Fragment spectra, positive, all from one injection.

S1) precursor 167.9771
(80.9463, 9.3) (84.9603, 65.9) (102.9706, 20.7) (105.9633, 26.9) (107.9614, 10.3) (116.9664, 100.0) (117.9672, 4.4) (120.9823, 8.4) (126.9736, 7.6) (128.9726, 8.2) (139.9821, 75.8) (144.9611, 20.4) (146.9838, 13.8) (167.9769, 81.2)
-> Reads as inorganic or metal-containing ion. RT = 16 s

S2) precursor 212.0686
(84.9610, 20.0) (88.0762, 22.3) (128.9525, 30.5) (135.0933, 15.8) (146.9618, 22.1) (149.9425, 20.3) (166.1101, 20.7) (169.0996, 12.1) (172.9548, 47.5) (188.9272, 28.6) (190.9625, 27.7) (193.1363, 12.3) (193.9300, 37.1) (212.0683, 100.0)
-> Tentative composition C8H15KNO3+. This ion alone may not settle the call. RT = 20 s

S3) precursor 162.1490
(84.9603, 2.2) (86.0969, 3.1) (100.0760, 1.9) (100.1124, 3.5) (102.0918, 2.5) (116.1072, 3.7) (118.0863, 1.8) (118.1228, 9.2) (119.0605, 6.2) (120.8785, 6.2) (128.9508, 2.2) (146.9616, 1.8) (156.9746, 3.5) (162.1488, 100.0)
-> [M]+ of C8H20NO2; best candidate, uncertain: diethyl-bis(2-hydroxyethyl)azanium, CC[N+](CC)(CCO)CCO. RT = 20 s

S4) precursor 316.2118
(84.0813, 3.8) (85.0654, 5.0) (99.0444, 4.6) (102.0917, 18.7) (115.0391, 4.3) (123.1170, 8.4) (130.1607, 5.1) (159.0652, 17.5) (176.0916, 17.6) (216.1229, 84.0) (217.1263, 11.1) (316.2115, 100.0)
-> [M+H]+ of C16H29NO5; best candidate, uncertain: COC(=O)CCC(=O)OCCN1C(C)(C)CC(O)CC1(C)C. RT = 21 s.
Annotated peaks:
  m/z 316.2115 precursor
  m/z 216.1229 C10H18NO4+
  m/z 176.0916 C7H14NO4+
  m/z 159.0652 C7H11O4+
  m/z 130.1607 C8H20N+
  m/z 123.1170 C9H15+
  m/z 115.0391 C5H7O3+
  m/z 102.0917 C5H12NO+
  m/z 99.0444 C5H7O2+
  m/z 85.0654 C5H9O+
  m/z 84.0813 C5H10N+
Ranked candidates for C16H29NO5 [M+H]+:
  COC(=O)CCC(=O)OCCN1C(C)(C)CC(O)CC1(C)C 65%
  C=C(CC(=O)OC)OOCCN1C(C)(C)CC(O)CC1(C)C 6%
  COC(=O)CCC(=O)OCCN1C(C)(C)CCC(O)C1(C)C 3%
  other 26%

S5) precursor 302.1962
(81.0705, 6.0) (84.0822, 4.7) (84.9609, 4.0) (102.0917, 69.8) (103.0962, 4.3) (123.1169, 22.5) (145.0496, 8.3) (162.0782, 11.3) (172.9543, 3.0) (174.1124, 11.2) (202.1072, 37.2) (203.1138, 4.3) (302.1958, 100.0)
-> [M+H]+ of C15H27NO5; best candidate, uncertain: CC1(C)CC(O)CC(C)(C)N1CCOC(=O)CCC(=O)O. RT = 21 s.
Annotated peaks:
  m/z 302.1958 precursor
  m/z 202.1072 C9H16NO4+
  m/z 174.1124 C8H16NO3+
  m/z 162.0782 C6H12NO4+
  m/z 145.0496 C6H9O4+
  m/z 123.1169 C9H15+
  m/z 102.0917 C5H12NO+
  m/z 84.0822 C5H10N+
  m/z 81.0705 C6H9+
Ranked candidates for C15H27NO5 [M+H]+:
  CC1(C)CC(O)CC(C)(C)N1CCOC(=O)CCC(=O)O 50%
  other 50%

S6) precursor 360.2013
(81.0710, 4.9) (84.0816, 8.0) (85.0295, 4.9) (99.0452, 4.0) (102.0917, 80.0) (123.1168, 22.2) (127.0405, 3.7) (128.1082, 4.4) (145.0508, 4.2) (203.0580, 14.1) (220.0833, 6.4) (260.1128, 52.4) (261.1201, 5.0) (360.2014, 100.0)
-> Tentative composition C17H30NO7+. A better scan would help confirm this. RT = 21 s.
Annotated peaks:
  m/z 360.2014 precursor
  m/z 260.1128 C11H18NO6+
  m/z 220.0833 C8H14NO6+
  m/z 145.0508 C6H9O4+
  m/z 128.1082 C7H14NO+
  m/z 127.0405 C6H7O3+
  m/z 123.1168 C9H15+
  m/z 102.0917 C5H12NO+
  m/z 99.0452 C5H7O2+
  m/z 85.0295 C4H5O2+
  m/z 84.0816 C5H10N+
  m/z 81.0710 C6H9+

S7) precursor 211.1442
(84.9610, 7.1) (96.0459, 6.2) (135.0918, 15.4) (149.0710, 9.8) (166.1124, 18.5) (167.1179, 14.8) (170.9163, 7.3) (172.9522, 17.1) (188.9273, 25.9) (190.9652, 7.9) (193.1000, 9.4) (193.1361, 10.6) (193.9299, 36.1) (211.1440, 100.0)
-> Ion C11H19N2O2+, likely [M+H]+ of C11H18N2O2; structure open. RT = 22 s

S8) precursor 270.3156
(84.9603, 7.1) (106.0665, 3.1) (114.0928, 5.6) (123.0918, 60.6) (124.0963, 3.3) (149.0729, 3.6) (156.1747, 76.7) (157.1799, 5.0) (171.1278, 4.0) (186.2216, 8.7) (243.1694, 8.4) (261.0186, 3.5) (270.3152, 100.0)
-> Tentative composition C18H40N+. RT = 22 s.
Annotated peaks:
  m/z 270.3152 precursor
  m/z 186.2216 C12H28N+ loss of C6H12
  m/z 156.1747 C10H22N+
Ranked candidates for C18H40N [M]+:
  dihexyl(dipropyl)azanium, CCCCCC[N+](CCC)(CCC)CCCCCC 27%
  other 73%

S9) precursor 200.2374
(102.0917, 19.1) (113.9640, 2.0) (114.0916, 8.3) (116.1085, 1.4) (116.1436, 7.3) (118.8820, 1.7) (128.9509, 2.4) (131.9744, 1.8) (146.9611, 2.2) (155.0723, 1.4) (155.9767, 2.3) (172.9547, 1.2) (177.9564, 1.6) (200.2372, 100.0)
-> Tentative composition C13H30N+. A better scan would help confirm this. RT = 23 s

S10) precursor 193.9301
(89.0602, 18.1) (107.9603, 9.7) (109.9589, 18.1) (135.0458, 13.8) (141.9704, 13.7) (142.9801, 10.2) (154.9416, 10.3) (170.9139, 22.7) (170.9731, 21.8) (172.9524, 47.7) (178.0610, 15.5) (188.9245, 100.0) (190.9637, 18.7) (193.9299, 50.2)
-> Probably not a sample metabolite as such: iron adduct ion, FeC3H5NO3Cl+. RT = 24 s

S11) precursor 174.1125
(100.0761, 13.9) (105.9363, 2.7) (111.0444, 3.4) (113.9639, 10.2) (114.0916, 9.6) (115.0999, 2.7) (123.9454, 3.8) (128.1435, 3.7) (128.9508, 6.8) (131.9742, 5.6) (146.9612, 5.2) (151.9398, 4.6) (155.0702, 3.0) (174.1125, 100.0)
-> Ion C8H16NO3+, likely [M+H]+ of C8H15NO3; structure open. RT = 24 s

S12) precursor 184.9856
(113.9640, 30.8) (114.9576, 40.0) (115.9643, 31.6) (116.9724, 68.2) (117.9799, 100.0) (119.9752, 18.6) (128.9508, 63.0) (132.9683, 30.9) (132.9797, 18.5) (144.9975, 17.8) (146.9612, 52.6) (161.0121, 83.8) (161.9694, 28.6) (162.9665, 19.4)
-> Reads as inorganic or metal-containing ion. RT = 24 s

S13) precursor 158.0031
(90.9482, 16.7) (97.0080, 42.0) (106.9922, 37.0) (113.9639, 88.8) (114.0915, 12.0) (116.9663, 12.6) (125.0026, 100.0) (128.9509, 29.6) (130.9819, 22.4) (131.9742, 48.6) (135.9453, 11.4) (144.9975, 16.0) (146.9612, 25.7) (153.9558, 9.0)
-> Reads as inorganic or metal-containing ion. RT = 25 s

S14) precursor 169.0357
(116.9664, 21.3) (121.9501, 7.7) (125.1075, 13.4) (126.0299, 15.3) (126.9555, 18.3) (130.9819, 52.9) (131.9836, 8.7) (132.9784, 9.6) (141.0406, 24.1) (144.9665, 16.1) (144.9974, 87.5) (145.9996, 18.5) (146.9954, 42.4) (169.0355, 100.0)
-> Ion formula C5H5N4O3+; adduct and structure open. Some main peaks are unassigned, so the spectrum may be mixed. RT = 26 s

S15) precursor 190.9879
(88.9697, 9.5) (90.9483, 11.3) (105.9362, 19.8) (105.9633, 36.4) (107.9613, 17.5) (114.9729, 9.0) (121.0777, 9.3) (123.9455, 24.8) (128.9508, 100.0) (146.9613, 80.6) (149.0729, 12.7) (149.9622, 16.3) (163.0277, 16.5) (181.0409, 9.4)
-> Reads as inorganic or metal-containing ion. RT = 26 s

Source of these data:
Species: Homo sapiens
Acquired on: Q Exactive
Preparation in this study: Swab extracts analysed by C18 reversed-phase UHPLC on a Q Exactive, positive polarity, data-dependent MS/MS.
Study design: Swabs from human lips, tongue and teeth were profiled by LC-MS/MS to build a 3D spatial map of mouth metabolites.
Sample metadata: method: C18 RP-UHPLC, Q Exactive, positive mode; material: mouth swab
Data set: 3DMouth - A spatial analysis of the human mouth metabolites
Keywords: Human, Swab, Mouth, Teeth
